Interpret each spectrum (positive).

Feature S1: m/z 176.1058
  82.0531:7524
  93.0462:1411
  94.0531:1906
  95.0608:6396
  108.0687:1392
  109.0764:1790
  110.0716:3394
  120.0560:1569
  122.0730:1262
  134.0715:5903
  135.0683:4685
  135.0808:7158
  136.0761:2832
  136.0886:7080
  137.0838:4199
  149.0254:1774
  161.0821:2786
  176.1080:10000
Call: By mass alone: 136.0761 C8H10NO+, 135.0808 C9H11O+, 134.0715 C7H8N3+, 120.0560 C6H6N3+, 110.0716 C5H8N3+, 109.0764 C6H9N2+. Often a marker: 136.0761 (tyrosine immonium), 110.0716 (histidine immonium); isomers are possible. Formula: undetermined. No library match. Observed at 383 s.

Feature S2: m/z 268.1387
  81.0711:919 "C6H9+"
  83.0868:647 "C6H11+"
  87.0450:576 "C4H7O2+"
  89.0602:5991 "C4H9O2+"
  95.0866:825 "C7H11+"
  98.9846:8442
  109.1021:731 "C8H13+"
  110.0724:597
  133.0859:3875 "C6H13O3+"
  155.0483:772
  157.0067:594
  185.0033:2336
  195.1225:10000 "C8H19O5+ loss of C2H3NO2"
  199.1140:824
  205.1099:1113
  213.1297:1615
  223.1211:2739
  268.1381:876 "C10H22NO7+ (precursor)"
Call: Best ion formula, uncertain: C10H22NO7+. This spectrum alone may not be enough to confirm it. Estimated probability 0.68. Observed at 393 s.

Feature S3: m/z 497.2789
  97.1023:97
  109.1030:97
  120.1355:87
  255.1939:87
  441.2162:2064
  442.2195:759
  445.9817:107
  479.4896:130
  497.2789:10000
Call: Best ion formula, uncertain: C24H41N4O5S+. This scan alone may not settle the call. Observed at 390 s.

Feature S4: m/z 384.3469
  81.0710:1788 "C6H9+"
  83.0862:3569 "C6H11+"
  85.1024:600 "C6H13+"
  87.0452:934 "C4H7O2+"
  95.0872:2456
  97.1015:3455 "C7H13+"
  107.0867:724 "C8H11+"
  109.1029:2507
  111.1178:1064 "C8H15+"
  114.0925:864 "C6H12NO+"
  121.1027:798
  123.1181:1058
  135.1181:698 "C10H15+"
  303.3093:983
  321.3207:3650
  323.2264:749
  338.3416:10000 "C22H44NO+ loss of CH2O2"
  339.3458:3750
Call: C23H46NO3+; most likely C23H45NO3 as [M+H]+. No structure assigned. This scan alone may not settle the call. Estimated probability 0.90. Observed at 380 s.

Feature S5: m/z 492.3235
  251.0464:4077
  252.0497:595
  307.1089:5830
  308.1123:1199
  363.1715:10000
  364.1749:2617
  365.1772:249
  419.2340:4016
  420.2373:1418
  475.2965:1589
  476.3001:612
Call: Best ion formula, uncertain: C28H47NO4P+. This spectrum alone may not be enough to confirm it. Observed at 389 s.

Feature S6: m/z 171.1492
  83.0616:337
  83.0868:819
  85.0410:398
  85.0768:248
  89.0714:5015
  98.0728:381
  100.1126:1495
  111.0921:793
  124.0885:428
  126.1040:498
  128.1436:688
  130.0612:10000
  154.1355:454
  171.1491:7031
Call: Best ion formula, uncertain: C9H19N2O+. Observed at 394 s.

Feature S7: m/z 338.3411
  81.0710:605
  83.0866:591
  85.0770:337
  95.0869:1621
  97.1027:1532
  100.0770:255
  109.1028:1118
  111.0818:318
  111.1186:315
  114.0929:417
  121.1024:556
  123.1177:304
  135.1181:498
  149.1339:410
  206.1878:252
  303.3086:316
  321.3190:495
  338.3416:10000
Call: The ion is C22H44NO+. This scan alone may not settle the call. Observed at 393 s.

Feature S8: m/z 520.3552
  251.0466:3770 "C12H12O4P+"
  252.0500:611
  307.1092:5913 "C16H20O4P+"
  308.1124:1256
  363.1718:10000 "C20H28O4P+"
  364.1753:2725
  365.1771:294
  419.2344:4321 "C24H36O4P+"
  420.2379:1514
  421.2437:206
  475.2969:2084 "C28H44O4P+ loss of C2H7N"
  476.3004:842
  520.3546:847 "C30H51NO4P+ (precursor)"
Call: [M+NH4]+ of C30H47O4P; best candidate, uncertain: bis(2,4-ditert-butylphenyl) ethyl phosphate, CCOP(=O)(Oc1ccc(C(C)(C)C)cc1C(C)(C)C)Oc1ccc(C(C)(C)C)cc1C(C)(C)C. Estimated probability 0.67. Observed at 383 s.
Candidates for C30H47O4P [M+NH4]+, with the chance of each: bis(2,4-ditert-butylphenyl) ethyl phosphate, CCOP(=O)(Oc1ccc(C(C)(C)C)cc1C(C)(C)C)Oc1ccc(C(C)(C)C)cc1C(C)(C)C 67%; something else 33%

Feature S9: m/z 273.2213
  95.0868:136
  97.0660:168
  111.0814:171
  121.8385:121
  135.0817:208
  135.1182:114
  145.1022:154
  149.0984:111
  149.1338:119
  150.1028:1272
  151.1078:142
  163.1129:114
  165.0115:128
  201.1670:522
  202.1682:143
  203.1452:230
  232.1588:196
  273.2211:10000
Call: C19H29O+; most likely C19H28O as [M+H]+. No structure assigned. Observed at 387 s.

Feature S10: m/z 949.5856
  89.0609:429
  147.0484:249
  251.0229:267
  251.0466:5425 "C12H12O4P+"
  252.0537:519
  307.1090:6924 "C9H25O7P2+"
  308.1125:1049
  363.1293:548 "C19H25O3P2+"
  363.1714:10000 "C13H33O7P2+"
  364.1755:2164
  419.2339:4016 "C17H41O7P2+"
  420.2366:1230
  475.2976:1393
  476.3080:513
Call: Best ion formula, uncertain: C56H87O8P2+. Estimated probability 0.68. Observed at 391 s.
Candidates for C28H43O4P [2M+H]+, with the chance of each: bis(2,4-ditert-butylphenyl) hydrogen phosphate, CC(C)(C)c1ccc(OP(=O)(O)Oc2ccc(C(C)(C)C)cc2C(C)(C)C)c(C(C)(C)C)c1 30%; something else 70%

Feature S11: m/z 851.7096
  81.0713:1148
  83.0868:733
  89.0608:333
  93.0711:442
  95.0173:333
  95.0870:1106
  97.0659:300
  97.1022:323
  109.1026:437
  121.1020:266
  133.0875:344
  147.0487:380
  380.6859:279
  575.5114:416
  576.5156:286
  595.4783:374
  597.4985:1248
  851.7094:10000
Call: The ion is C53H96NaO6+. This scan alone may not settle the call. Observed at 383 s.

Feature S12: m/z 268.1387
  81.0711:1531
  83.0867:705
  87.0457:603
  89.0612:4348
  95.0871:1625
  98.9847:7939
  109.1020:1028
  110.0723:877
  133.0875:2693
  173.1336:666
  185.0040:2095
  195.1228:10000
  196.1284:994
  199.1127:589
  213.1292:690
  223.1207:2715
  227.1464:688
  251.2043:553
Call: Best ion formula, uncertain: C10H22NO7+. This spectrum alone may not be enough to confirm it. Observed at 382 s.

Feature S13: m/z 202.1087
  79.0305:394
  93.0462:341
  95.0618:309
  119.0620:351
  120.0559:1439 "C6H6N3+ loss of C4H6N2"
  121.0652:429
  122.0729:376
  124.0872:835 "C6H10N3+ loss of C4H2N2"
  128.1448:278
  134.0729:453
  135.0679:286
  136.0887:336
  149.0830:215
  161.0822:10000 "C8H9N4+ loss of C2H3N"
  162.0894:760
  163.0980:541 "C8H11N4+ loss of C2HN"
  179.0928:1685
  202.1087:1957 "C10H12N5+ (precursor)"
Call: The ion is C10H12N5+. This scan alone may not settle the call. Estimated probability 0.98. Observed at 382 s.

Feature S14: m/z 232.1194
  83.0610:3940 "C4H7N2+"
  107.0618:1029 "C6H7N2+"
  110.0727:820
  112.0880:274
  122.0729:327
  124.0885:679
  136.0879:341
  148.0867:2291 "C8H10N3+ loss of C3H4N2O"
  149.0832:365
  150.0661:10000 "C7H8N3O+ loss of C4H6N2"
  150.1034:265
  151.0716:701
  151.0996:782
  167.0085:668
  175.0989:359
  188.0944:322
  190.1108:298
  232.1231:4607
Call: Best ion formula, uncertain: C11H14N5O+. Another ion of the same compound would help confirm this. Estimated probability 0.90. Observed at 388 s.

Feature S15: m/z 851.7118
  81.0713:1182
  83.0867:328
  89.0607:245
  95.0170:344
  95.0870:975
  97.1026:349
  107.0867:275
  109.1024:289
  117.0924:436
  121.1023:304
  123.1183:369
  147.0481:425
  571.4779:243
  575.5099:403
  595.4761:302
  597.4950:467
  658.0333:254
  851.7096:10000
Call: The ion is C53H96NaO6+. Another ion of the same compound would help confirm this. Observed at 389 s.

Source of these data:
Listed for the study as a whole: Homo sapiens, environmental samples
Acquired on: Orbitrap (Q-Exactive)
Study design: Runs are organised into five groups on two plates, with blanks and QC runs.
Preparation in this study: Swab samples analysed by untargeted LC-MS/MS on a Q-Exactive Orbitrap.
This injection: material: swab
Accession: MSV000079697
